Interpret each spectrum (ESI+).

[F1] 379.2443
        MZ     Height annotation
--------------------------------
   70.0650         13
   91.0540         28    C7H7+
  100.1119         47
  105.0697         15    C8H9+
  112.0755         50
  122.0962         27
  132.0806         58
  138.0911         15
  140.0703         37
  144.0803         12
  163.0723         29 C8H12NaO2+
  164.0760         12
  177.0879         28 C9H14NaO2+
  178.0885         21
  183.1493         18
  190.1219         16
  195.0950         29
  207.0985         31 C10H16NaO3+
  208.1021         21
  208.1325         13
  209.1646         14
  216.1015         15
  233.1652         18
  252.1583         15
  253.1546         23
  274.1439         20
  277.1545         21
  293.1717        231 C15H26NaO4+ loss of C5H10O
  294.1754         26
  321.1428         17
  323.1172         16
  335.1956         62
  360.1792         20
  361.1841         16
  362.1875         18
  379.2447        999 C20H36NaO5+ (precursor)
Annotation: Best ion formula, uncertain: C20H36NaO5+. This ion alone may not settle the call. Confidence 0.76. Retention 4.0 min.

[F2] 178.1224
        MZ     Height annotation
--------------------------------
  105.0697        999 C8H9+ (piece *CCc1ccccc1)
  106.0730         46
  117.0332         83
  119.0489         57 C8H7O+ loss of C3H9N
  122.0961        735 C8H12N+ (piece *NCCc1ccccc1)
  136.0755         54 C8H10NO+ loss of C3H6
  145.0281        311
  146.0314         93
  149.0594         56
  160.0753         71
  178.1221        304 C11H16NO+ (precursor)
Annotation: Likely N-Phenethylpropionamide, CCC(=O)NCCc1ccccc1 (C11H15NO, [M+H]+). Likely class: Benzene and substituted derivatives. Confidence 0.73. Retention 4.0 min.
Chance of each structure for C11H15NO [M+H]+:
- N-Phenethylpropionamide, CCC(=O)NCCc1ccccc1: 73%
- other: 27%

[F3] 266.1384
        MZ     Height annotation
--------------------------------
  105.0697         29    C8H9+
  123.0913         40
  124.0755        134 C7H10NO+
  127.0387        309  C6H7O3+
  128.0421        101
  136.1118         22  C9H14N+
  139.0387         79  C7H7O3+
  139.0751         67 C8H11O2+
  140.0421         26
  144.0805         37 C10H10N+
  149.1068         35
  153.0543         22  C8H9O3+
  163.1229         23
  168.0776         24
  203.1061         41 C13H15O2+ loss of CH5NO2
  205.1332        134
  206.1362         30
  220.1327        176 C13H18NO2+ loss of CH2O2
  222.1484        507 C13H20NO2+ loss of CO2
  223.1519         39
  266.1381        999 C14H20NO4+ (precursor)
Annotation: Best ion formula, uncertain: C14H20NO4+. Confidence 0.86. Retention 4.1 min.

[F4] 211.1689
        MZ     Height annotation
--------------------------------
   57.0701        243    C4H9+
   69.0698        142    C5H9+
   70.0650         63
   81.0697        152    C6H9+
   83.0490        113   C5H7O+
   83.0853         85   C6H11+
   85.0646         82   C5H9O+
   86.0962         84
   93.0697         66    C7H9+
   95.0853        270   C7H11+
  105.0697         75    C8H9+
  107.0853        176   C8H11+
  109.0646        137   C7H9O+
  109.1010        861   C8H13+
  112.0755         91
  119.0853        221
  121.1009        105 C9H13+ loss of C4H10O2
  123.0802        126 C8H11O+ loss of C5H12O
  123.1166         96 C9H15+ loss of C4H8O2
  125.0959         70 C8H13O+ loss of C5H10O
  133.1009        210 C10H13+ loss of C3H10O2
  135.1165        807 C10H15+ loss of C3H8O2
  137.0595        102
  137.0958        183 C9H13O+ loss of C4H10O
  149.1321         71 C11H17+ loss of C2H6O2
  151.1115        111 C10H15O+ loss of C3H8O
  151.1477        140 C11H19+ loss of C2H4O2
  154.0620        999
  166.1420         85
  167.1063        120 C10H15O2+ loss of C3H8
  169.0855        878
  170.0808         77
  175.1477        310 C13H19+ loss of 2 H2O
  192.1572         95
  193.1584        278 C13H21O+ loss of H2O
  211.1700         82 C13H23O2+ (precursor)
Annotation: C13H23O2+; most likely C13H22O2 as [M+H]+. No structure assigned. Confidence 0.99. Retention 4.0 min.

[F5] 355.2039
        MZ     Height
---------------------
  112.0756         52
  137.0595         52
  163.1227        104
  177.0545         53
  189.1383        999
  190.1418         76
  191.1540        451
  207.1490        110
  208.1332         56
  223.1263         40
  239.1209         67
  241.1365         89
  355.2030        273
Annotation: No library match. Formula candidates: C18H31N2O3S+ (score 0.57, explains 80%). Top candidate: [M+H]+ of C18H30N2O3S. Under C18H31N2O3S+: assigned ions: 241.1365 C12H21N2OS+, 239.1209 C12H19N2OS+, 223.1263 C12H19N2S+, 208.1332 C12H18NO2+, 207.1490 C12H19N2O+, 191.1540 C12H19N2+, 189.1383 C12H17N2+, 177.0545 C10H9O3+, 163.1227 C10H15N2+, 137.0595 C8H9O2+, 112.0756 C6H10NO+. Retention 4.1 min.

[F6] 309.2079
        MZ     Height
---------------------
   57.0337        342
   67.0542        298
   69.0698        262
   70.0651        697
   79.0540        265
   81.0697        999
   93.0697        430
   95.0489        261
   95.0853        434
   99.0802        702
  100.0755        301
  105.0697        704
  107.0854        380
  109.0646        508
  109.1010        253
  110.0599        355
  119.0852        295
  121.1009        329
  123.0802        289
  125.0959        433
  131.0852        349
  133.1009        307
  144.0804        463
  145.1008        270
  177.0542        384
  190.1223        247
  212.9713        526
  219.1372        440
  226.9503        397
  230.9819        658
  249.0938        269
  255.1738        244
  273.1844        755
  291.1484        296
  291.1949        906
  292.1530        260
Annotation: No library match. No formula scored well. Low-mass fragments fit 145.1008 C11H13+, 144.0804 C10H10N+, 133.1009 C10H13+, 131.0852 C10H11+, 125.0959 C8H13O+, 121.1009 C9H13+, 119.0852 C9H11+, 109.1010 C8H13+, 109.0646 C7H9O+, 107.0854 C8H11+, 105.0697 C8H9+, 100.0755 C5H10NO+, 99.0802 C6H11O+, 95.0853 C7H11+, 95.0489 C6H7O+, 93.0697 C7H9+, 81.0697 C6H9+, 79.0540 C6H7+, 70.0651 C4H8N+, 69.0698 C5H9+, 67.0542 C5H7+, 57.0337 C3H5O+. Retention 4.0 min.

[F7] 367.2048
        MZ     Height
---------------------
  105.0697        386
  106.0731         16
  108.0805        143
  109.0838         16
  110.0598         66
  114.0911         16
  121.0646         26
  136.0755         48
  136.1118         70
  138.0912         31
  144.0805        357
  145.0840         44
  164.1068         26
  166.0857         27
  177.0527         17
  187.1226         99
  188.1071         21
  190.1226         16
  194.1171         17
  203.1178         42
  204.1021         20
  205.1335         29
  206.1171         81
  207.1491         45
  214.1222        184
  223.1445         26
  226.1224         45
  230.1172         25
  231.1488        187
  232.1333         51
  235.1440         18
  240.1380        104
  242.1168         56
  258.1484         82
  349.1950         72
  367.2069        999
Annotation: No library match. Formula candidates: C19H31N2O3S+ (score 0.08, explains 85%). Losses from the precursor: H2O to 349.1950. Low-mass fragments fit 164.1068 C10H14NO+, 144.0805 C10H10N+, 138.0912 C8H12NO+, 136.1118 C9H14N+, 136.0755 C8H10NO+, 121.0646 C8H9O+, 110.0598 C6H8NO+, 108.0805 C7H10N+, 105.0697 C8H9+. Retention 4.0 min.

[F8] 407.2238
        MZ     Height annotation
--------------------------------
  163.0723        423  C6H7N6+
  177.0880        941  C7H9N6+
  195.1010         65 C11H15O3+
  207.0985        999 C8H11N6O+
  208.1023         57
  208.1325         62 C12H18NO2+
  238.1434         42
  239.1245        123
  253.1403        118
  269.1352        254
  283.1508        284
  301.1612         61 C11H21N6O4+
Annotation: C15H31N6O7+; most likely C15H30N6O7 as [M+H]+. No structure assigned. Confidence 0.75. Retention 4.0 min.
Chance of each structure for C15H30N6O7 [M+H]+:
- COCOCN(COC)c1nc(N(CO)COC)nc(N(COC)COC)n1: 49%
- other: 51%

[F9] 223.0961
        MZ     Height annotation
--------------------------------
  111.0438        317  C6H7O2+
  112.0755        113
  125.0706         64
  145.0644         55 C10H9O+ loss of C2H6O3
  149.0594         41 C9H9O2+ loss of C3H6O2
  153.1020         49
  163.1226        128
  165.1383         68
  181.0855        999 C10H13O3+ loss of C2H2O
  182.0892         49
  183.1011         44
  205.0854         61 C12H13O3+ loss of H2O
  205.1338         61
  205.1703         50
  223.0957        868 C12H15O4+ (precursor)
Annotation: C12H15O4+; most likely C12H14O4 as [M+H]+. No structure assigned. Confidence 0.83. Retention 4.1 min.
Chance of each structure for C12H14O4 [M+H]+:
- Phomapyrone D, COc1cc(C(C)=CC(C)=O)oc(=O)c1C: 12%
- COc1cc(=O)oc(C(C)=CC(C)=O)c1C (in silico): 4%
- Chenopodolan F, COC1=C(C)OC2OC(C)=CC(C(C)=O)=C12: 3%
- COc1cc(C=C(C)C(C)=O)oc(=O)c1C (in silico): 3%
- other: 78%

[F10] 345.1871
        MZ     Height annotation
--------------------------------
   69.0334        141   C4H5O+
  109.1010         42   C8H13+
  152.1066         59 C9H14NO+
  163.0723        412  C6H7N6+
  177.0880        999  C7H9N6+
  180.1015        215 C10H14NO2+
  207.0985        541
  239.1244         63 C9H15N6O2+
  283.1506         45 C11H19N6O3+ loss of C2H6O2
Annotation: Best ion formula, uncertain: C13H25N6O5+. This ion alone may not settle the call. Confidence 0.75. Retention 4.0 min.

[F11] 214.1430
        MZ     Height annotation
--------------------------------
   57.0700         54    C4H9+
   71.0855         63   C5H11+
   85.0646         40   C5H9O+
  100.0755         62 C5H10NO+
  105.0697        161    C8H9+
  136.1118        130 C9H14N+ loss of C2H6O3
  154.1223        999 C9H16NO+ loss of C2H4O2
  155.0699         53 C8H11O3+ loss of C3H9N
  155.1257         54
  156.0804        136
  170.1536        484 C10H20NO+ loss of CO2
  172.0965        560 C8H14NO3+ loss of C3H6
  172.1326        215 C9H18NO2+ loss of C2H2O
  186.1272         54
  199.0987        214
Annotation: C11H20NO3+; most likely C11H19NO3 as [M+H]+. No structure assigned. Confidence 0.84. Retention 4.0 min.

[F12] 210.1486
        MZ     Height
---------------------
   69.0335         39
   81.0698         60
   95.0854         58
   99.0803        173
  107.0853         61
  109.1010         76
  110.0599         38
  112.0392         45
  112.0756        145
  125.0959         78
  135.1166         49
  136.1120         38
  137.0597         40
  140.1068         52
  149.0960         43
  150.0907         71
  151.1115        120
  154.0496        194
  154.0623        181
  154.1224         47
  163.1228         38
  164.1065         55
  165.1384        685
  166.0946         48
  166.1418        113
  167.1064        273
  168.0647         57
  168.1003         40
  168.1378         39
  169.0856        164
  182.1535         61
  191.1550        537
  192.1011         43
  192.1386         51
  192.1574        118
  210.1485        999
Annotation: Best ion formula, uncertain: C12H20NO2+. Retention 4.1 min.

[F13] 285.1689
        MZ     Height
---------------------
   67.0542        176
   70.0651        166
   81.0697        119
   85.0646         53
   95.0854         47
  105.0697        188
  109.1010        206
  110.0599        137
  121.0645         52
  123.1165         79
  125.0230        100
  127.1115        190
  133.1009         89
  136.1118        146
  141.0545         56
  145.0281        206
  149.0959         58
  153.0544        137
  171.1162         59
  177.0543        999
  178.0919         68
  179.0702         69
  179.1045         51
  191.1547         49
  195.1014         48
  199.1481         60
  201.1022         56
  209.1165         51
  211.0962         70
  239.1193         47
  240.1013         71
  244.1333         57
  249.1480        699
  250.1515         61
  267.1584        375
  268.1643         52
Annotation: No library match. No formula scored well. Losses from the precursor: H2O to 267.1584, 2 H2O to 249.1480. Low-mass fragments fit 153.0544 C8H9O3+, 149.0959 C10H13O+, 141.0545 C7H9O3+, 136.1118 C9H14N+, 133.1009 C10H13+, 127.1115 C8H15O+, 125.0230 C6H5O3+, 123.1165 C9H15+, 121.0645 C8H9O+, 110.0599 C6H8NO+, 109.1010 C8H13+, 105.0697 C8H9+, 85.0646 C5H9O+, 81.0697 C6H9+, 70.0651 C4H8N+, 67.0542 C5H7+. Retention 4.0 min.

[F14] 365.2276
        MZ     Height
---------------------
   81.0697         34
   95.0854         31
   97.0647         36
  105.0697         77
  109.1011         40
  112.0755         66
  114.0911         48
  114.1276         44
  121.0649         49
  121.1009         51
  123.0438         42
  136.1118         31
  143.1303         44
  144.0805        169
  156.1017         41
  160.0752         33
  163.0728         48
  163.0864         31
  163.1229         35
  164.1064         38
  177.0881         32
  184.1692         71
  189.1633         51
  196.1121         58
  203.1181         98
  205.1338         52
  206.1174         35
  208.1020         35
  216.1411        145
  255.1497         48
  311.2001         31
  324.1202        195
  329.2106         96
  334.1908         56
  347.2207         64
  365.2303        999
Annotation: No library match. No formula scored well. Low-mass fragments fit 164.1064 C10H14NO+, 163.1229 C10H15N2+, 156.1017 C8H14NO2+, 144.0805 C10H10N+, 136.1118 C9H14N+, 123.0438 C7H7O2+, 121.1009 C9H13+, 121.0649 C8H9O+, 114.1276 C7H16N+, 114.0911 C6H12NO+, 112.0755 C6H10NO+, 109.1011 C8H13+, 105.0697 C8H9+, 97.0647 C6H9O+, 95.0854 C7H11+, 81.0697 C6H9+. Retention 4.2 min.

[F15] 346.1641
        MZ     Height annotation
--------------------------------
   69.0335        647   C4H5O+
  105.0697         41    C8H9+
  109.1010         79   C8H13+
  112.0755        118 C6H10NO+
  138.0911         78 C8H12NO+
  148.1117         47 C10H14N+
  152.1067        289 C9H14NO+
  161.1070         50
  162.1147         69
  163.0724        232
  177.0880        418
  178.0920         46
  180.1015        999 C10H14NO2+
  181.1051         66
  191.0700         57 C11H11O3+
  207.0986        233
  217.0856         57 C13H13O3+
  301.1548         42
  327.1694        139
  346.1651        355 C19H24NO5+ (precursor)
Annotation: C19H24NO5+; most likely C19H23NO5 as [M+H]+. No structure assigned. Confidence 0.71. Retention 4.1 min.
Chance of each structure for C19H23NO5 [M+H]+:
- CC(=O)CN1C2CC(OC(=O)C(CO)c3ccccc3)CC1C1OC12: 19%
- other: 81%

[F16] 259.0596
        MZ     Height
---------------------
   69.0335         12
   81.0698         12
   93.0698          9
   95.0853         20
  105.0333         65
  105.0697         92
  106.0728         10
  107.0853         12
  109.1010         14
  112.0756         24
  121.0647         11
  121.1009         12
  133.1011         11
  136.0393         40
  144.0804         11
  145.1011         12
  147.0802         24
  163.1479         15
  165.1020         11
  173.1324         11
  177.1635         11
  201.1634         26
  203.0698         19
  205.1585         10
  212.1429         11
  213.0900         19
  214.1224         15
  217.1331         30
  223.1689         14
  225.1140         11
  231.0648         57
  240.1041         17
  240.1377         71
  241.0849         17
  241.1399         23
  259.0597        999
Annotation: Best ion formula, uncertain: C14H11O5+. Retention 4.1 min.

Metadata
Source: Alternaria
MS platform: Q Exactive
This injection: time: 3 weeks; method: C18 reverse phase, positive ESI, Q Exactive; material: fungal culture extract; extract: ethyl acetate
Project: Chemical and Genetic Fungal Diversity
